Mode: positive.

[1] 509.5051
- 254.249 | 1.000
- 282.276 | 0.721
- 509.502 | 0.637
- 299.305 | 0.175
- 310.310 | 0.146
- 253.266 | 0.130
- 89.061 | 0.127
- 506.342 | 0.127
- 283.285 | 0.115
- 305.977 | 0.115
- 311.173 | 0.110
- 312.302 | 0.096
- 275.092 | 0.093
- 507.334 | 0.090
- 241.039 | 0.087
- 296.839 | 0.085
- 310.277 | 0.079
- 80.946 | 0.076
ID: Ion formula probably C32H65N2O2+. A better scan would help confirm this. Elutes at 581 s.

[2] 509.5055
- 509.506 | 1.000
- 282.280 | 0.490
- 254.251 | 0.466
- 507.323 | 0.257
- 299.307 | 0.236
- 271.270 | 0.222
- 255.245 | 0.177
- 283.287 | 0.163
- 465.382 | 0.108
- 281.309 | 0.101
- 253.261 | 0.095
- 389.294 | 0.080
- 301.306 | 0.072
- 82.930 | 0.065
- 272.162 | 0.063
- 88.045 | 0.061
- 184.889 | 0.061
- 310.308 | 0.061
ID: Ion formula probably C32H65N2O2+. A better scan would help confirm this. Elutes at 581 s.

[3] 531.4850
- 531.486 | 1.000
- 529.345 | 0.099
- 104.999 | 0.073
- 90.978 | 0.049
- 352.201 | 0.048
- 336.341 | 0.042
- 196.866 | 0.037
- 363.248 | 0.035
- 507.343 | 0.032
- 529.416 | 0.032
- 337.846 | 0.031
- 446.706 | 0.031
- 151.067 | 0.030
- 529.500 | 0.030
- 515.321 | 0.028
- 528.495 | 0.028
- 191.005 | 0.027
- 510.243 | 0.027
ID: Composition C32H64N2NaO2+; not identified further. This ion alone may not settle the call. Elutes at 581 s.

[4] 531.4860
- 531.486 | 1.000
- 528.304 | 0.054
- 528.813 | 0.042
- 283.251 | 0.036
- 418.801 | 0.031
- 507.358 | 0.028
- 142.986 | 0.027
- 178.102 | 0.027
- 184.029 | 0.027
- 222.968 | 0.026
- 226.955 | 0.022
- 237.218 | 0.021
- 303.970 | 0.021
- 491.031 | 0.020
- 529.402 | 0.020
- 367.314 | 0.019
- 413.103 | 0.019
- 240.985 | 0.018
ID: Ion formula probably C32H64N2NaO2+. This ion alone may not settle the call. Elutes at 582 s.

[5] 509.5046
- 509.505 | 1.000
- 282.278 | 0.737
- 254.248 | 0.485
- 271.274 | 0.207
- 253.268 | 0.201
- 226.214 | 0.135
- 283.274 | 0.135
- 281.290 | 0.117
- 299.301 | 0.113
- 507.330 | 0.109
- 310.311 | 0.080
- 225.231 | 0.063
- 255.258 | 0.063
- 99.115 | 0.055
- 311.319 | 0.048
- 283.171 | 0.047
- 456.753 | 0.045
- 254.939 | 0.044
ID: Ion formula probably C32H65N2O2+. Elutes at 583 s.
Assigned peaks: 225.231 = C14H29N2+; 254.248 = C16H32NO+; 271.274 = C16H35N2O+; 282.278 = C18H36NO+; 283.274 = C17H35N2O+; 310.311 = C20H40NO+; 509.505 = C32H65N2O2+ (precursor)
Ranked candidates for C32H64N2O2 [M+H]+: 0.14 N-[2-(tetradecanoylamino)ethyl]hexadecanamide, CCCCCCCCCCCCCCCC(=O)NCCNC(=O)CCCCCCCCCCCCC; 0.86 other

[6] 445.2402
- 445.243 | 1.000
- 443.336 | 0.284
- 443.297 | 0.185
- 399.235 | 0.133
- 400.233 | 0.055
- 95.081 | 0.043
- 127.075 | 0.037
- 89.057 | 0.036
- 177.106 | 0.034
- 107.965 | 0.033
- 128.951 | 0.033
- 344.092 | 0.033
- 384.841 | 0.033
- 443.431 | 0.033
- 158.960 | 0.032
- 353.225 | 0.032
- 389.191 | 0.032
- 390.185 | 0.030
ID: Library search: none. Formula: undetermined. Mass differences fit CH2O2 to 399.235. Elutes at 591 s.

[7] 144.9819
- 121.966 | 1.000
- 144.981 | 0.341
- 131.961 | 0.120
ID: Reads as inorganic or metal-containing ion. Elutes at 604 s.

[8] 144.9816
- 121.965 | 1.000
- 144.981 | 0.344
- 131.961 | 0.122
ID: Reads as inorganic or metal-containing ion. Elutes at 605 s.

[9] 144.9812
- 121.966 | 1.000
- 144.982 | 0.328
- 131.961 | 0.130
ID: Reads as inorganic or metal-containing ion. Elutes at 605 s.

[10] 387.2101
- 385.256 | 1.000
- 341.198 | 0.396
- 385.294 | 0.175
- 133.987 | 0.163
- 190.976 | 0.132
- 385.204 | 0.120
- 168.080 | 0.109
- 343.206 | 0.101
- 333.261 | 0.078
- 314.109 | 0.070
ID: Ion formula probably C22H31N2O2S+. A better scan would help confirm this. Elutes at 615 s.

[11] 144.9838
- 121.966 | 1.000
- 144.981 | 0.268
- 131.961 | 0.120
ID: Ion formula probably C5H2N2NaS+. A better scan would help confirm this. Much of the strong signal is not assigned to this ion. Elutes at 623 s.

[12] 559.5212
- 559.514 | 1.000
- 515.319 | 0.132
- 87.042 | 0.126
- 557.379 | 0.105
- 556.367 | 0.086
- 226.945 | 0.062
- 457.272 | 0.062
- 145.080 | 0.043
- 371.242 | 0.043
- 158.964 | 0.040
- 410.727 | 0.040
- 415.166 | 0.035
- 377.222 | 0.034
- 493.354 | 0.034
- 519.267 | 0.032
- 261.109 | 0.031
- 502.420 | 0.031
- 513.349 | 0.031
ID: Ion formula probably C34H68N2NaO2+. This ion alone may not settle the call. Elutes at 626 s.

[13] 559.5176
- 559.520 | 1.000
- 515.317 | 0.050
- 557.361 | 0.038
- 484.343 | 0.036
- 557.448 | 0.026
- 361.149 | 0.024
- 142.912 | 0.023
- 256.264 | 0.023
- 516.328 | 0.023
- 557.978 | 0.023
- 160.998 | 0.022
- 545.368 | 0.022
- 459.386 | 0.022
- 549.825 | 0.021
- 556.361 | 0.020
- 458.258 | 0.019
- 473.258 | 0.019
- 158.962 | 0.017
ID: Ion formula probably C34H68N2NaO2+. This ion alone may not settle the call. Elutes at 627 s.

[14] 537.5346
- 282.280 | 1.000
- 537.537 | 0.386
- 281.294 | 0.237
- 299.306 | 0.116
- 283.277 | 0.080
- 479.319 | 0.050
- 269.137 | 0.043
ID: [M+H]+ of C34H68N2O2; a weak lead is N-[2-(hexadecanoylamino)ethyl]hexadecanamide, CCCCCCCCCCCCCCCC(=O)NCCNC(=O)CCCCCCCCCCCCCCC or something close to it. Likely class: Fatty Acyls. Elutes at 627 s.
Assigned peaks: 281.294 = C18H37N2+; 282.280 = C18H36NO+; 299.306 = C18H39N2O+; 537.537 = C34H69N2O2+ (precursor)
Ranked candidates for C34H68N2O2 [M+H]+: 0.69 N-[2-(hexadecanoylamino)ethyl]hexadecanamide, CCCCCCCCCCCCCCCC(=O)NCCNC(=O)CCCCCCCCCCCCCCC; 0.31 other

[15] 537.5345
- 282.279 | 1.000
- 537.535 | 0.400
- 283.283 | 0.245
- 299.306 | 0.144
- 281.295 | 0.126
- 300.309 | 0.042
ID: Ion C34H69N2O2+, likely [M+H]+ of C34H68N2O2; structure open. A better scan would help confirm this. Elutes at 628 s.
Assigned peaks: 281.295 = C18H37N2+; 282.279 = C18H36NO+; 299.306 = C18H39N2O+; 537.535 = C34H69N2O2+ (precursor)
Ranked candidates for C34H68N2O2 [M+H]+: 0.45 N-[2-(hexadecanoylamino)ethyl]hexadecanamide, CCCCCCCCCCCCCCCC(=O)NCCNC(=O)CCCCCCCCCCCCCCC; 0.55 other

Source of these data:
Mass spectrometer: maXis
Study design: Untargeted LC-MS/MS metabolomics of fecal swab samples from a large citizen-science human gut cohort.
Run type: blank
Study: AmericanGut3K dataset
Repository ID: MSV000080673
